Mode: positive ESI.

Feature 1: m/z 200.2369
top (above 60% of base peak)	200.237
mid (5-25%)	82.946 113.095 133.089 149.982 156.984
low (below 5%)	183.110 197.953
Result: Tentative composition C13H30N+. A better scan would help confirm this. Eluted at 7.3 min.

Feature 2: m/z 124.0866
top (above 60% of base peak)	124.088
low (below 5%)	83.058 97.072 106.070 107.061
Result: Tentative composition C6H10N3+. Eluted at 6.3 min.

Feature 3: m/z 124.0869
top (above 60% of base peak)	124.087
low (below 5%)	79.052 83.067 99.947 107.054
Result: Tentative composition C6H10N3+. Eluted at 6.8 min.

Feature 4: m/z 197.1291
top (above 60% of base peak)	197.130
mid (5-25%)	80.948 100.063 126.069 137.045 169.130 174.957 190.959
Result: Tentative composition C10H17N2O2+. Eluted at 6.8 min.

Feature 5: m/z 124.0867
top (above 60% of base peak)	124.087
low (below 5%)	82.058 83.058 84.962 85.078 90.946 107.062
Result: Tentative composition C6H10N3+. Eluted at 6.3 min.

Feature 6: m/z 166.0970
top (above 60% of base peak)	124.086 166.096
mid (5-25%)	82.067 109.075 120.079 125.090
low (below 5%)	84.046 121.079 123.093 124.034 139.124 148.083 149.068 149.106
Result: Tentative composition C8H12N3O+. A better scan would help confirm this. Eluted at 7.6 min.

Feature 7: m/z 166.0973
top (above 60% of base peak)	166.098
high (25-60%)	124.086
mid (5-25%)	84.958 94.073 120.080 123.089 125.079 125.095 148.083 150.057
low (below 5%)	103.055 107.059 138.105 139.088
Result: Ion C8H12N3O+, likely [M+H]+ of C8H11N3O; structure open. A better scan would help confirm this. Eluted at 7.1 min.
Assigned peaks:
124.086 = C6H10N3+
166.098 = C8H12N3O+ (precursor)

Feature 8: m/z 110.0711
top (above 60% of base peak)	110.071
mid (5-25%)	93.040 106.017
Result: Ion formula C5H8N3+; adduct and structure open. A better scan would help confirm this. Eluted at 8.7 min.

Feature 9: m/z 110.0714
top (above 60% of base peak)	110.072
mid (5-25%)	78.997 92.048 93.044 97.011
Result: Ion C5H8N3+, likely [M+H]+ of C5H7N3; structure open. Eluted at 8.3 min.

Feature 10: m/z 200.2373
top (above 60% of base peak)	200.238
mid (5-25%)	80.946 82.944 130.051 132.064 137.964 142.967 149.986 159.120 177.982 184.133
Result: Tentative composition C13H30N+. Eluted at 7.2 min.

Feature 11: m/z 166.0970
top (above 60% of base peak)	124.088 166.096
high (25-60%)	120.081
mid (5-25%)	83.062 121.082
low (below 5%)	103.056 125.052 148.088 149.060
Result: Ion C8H12N3O+, likely [M+H]+ of C8H11N3O; structure open. Eluted at 7.1 min.

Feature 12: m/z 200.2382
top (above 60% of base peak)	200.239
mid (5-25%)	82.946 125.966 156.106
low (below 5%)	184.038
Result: Ion formula C13H30N+; adduct and structure open. Eluted at 7.3 min.

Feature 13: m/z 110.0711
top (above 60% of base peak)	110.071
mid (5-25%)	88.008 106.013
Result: Ion C5H8N3+, likely [M+H]+ of C5H7N3; structure open. Eluted at 8.3 min.

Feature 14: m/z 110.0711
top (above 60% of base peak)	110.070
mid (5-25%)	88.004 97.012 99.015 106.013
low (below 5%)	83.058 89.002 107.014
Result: Ion C5H8N3+, likely [M+H]+ of C5H7N3; structure open. Eluted at 8.6 min.

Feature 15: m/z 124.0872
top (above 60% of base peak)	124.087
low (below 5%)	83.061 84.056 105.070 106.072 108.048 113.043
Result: Ion formula C6H10N3+; adduct and structure open. A better scan would help confirm this. Eluted at 6.1 min.

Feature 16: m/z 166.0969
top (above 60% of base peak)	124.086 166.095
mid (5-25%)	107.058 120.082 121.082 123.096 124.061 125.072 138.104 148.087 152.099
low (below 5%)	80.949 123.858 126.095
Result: Neutral losses: H2O to 148.087, C2H2O to 124.086. Low-mass fragments fit 125.072 C6H9N2O+. Candidate ion formulas, none certain: C8H12N3O+, score 0.49. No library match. Eluted at 7.6 min.

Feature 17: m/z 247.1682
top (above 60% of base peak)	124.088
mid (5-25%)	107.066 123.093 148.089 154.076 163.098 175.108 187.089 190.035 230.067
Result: Tentative composition C12H19N6+. A better scan would help confirm this. Eluted at 6.6 min.
Assigned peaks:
123.093 = C7H11N2+
124.088 = C6H10N3+
163.098 = C8H11N4+

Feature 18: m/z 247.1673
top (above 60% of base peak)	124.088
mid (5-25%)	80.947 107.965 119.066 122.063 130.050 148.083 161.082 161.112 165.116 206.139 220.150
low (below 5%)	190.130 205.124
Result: Tentative composition C12H19N6+. A better scan would help confirm this. Eluted at 8.2 min.
Assigned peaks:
124.088 = C6H10N3+
161.082 = C8H9N4+

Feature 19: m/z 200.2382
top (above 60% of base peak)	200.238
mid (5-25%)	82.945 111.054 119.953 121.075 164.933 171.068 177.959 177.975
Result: Tentative composition C13H30N+. Eluted at 7.0 min.

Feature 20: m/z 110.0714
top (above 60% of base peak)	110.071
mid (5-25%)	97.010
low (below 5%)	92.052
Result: Ion formula C5H8N3+; adduct and structure open. A better scan would help confirm this. Eluted at 8.2 min.

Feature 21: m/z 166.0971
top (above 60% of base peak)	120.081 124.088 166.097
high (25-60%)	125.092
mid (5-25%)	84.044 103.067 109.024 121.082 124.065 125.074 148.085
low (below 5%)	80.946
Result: Ion C8H12N3O+, likely [M+H]+ of C8H11N3O; structure open. Eluted at 6.6 min.

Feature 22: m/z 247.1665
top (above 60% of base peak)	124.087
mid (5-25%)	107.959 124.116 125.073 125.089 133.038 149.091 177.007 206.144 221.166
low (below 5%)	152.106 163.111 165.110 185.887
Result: Ion formula C12H19N6+; adduct and structure open. A better scan would help confirm this. Eluted at 7.6 min.
Assigned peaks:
124.087 = C6H10N3+

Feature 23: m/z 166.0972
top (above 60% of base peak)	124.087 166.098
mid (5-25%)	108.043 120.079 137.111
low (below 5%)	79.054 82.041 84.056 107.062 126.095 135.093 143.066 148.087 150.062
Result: Ion C8H12N3O+, likely [M+H]+ of C8H11N3O; structure open. A better scan would help confirm this. Eluted at 8.1 min.
Assigned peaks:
79.054 = C6H7+
124.087 = C6H10N3+
148.087 = C8H10N3+
166.098 = C8H12N3O+ (precursor)

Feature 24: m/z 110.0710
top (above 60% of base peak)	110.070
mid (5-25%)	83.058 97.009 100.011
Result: Ion formula C5H8N3+; adduct and structure open. A better scan would help confirm this. Eluted at 8.5 min.

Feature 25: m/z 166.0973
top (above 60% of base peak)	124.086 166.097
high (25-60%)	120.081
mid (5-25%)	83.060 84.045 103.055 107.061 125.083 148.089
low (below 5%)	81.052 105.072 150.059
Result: Ion C8H12N3O+, likely [M+H]+ of C8H11N3O; structure open. Eluted at 8.1 min.
Assigned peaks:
83.060 = C4H7N2+
84.045 = C4H6NO+
107.061 = C6H7N2+
124.086 = C6H10N3+
166.097 = C8H12N3O+ (precursor)

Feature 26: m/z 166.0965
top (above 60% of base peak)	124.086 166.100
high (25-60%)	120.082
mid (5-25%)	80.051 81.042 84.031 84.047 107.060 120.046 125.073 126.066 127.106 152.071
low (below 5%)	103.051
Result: Neutral losses: C2H2O to 124.086. Low-mass fragments fit 126.066 C5H8N3O+, 124.086 C6H10N3+. No confident formula. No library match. Eluted at 7.1 min.

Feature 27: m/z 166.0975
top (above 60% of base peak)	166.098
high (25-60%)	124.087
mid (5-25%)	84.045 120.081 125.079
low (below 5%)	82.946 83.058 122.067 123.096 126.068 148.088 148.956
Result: Ion C8H12N3O+, likely [M+H]+ of C8H11N3O; structure open. A better scan would help confirm this. Eluted at 8.7 min.
Assigned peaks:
84.045 = C4H6NO+
124.087 = C6H10N3+
166.098 = C8H12N3O+ (precursor)

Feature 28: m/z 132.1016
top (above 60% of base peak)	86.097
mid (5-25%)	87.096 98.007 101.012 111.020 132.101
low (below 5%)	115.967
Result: [M+H]+ of C6H13NO2; a weak lead is Leucine, CC(C)CC(N)C(=O)O or something close to it. Class: Carboxylic acids and derivatives. A better scan would help confirm this. Eluted at 8.0 min.
Assigned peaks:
86.097 = C5H12N+
132.101 = C6H14NO2+ (precursor)
Ranked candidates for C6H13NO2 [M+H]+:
Leucine, CC(C)CC(N)C(=O)O 59%
Isoleucine, CCC(C)C(N)C(=O)O 5%
none of these 36%

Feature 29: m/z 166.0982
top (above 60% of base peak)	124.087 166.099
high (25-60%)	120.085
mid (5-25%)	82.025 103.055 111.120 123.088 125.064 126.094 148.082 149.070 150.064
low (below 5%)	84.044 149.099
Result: Neutral losses: C2H2O to 124.087. Candidate ion formulas, none certain: C8H12N3O+, score 0.53. The first would be C8H11N3O as [M+H]+. Under C8H12N3O+: fragment formulas: 124.087 C6H10N3+, 84.044 C4H6NO+. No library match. Eluted at 6.6 min.

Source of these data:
Source: Escherichia coli
MS platform: maXis 4G
Preparation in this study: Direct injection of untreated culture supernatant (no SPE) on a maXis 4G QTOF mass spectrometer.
Setting: American Gut bloom isolates
Extract: untreated, no SPE
Method: direct injection, maXis 4G
Material: culture supernatant
Title: AMG Bloom Attack untreated supernatant
